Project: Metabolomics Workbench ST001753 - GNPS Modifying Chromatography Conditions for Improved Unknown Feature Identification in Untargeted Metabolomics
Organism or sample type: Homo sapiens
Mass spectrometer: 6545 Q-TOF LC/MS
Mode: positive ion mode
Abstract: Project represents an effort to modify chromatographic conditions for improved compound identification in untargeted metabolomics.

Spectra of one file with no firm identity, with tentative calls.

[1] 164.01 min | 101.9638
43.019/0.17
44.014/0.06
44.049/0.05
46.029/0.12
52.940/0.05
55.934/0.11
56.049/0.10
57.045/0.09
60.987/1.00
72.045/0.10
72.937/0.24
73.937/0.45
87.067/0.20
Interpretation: Reads as inorganic or metal-containing ion. Estimated probability 0.80.

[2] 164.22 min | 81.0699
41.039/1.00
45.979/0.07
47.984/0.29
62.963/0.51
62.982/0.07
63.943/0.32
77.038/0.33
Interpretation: Tentative composition C6H9+. Much of the strong signal is not assigned to this ion.

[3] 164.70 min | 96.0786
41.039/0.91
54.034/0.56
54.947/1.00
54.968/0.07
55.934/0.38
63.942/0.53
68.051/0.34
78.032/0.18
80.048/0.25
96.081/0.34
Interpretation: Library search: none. No formula scored well.
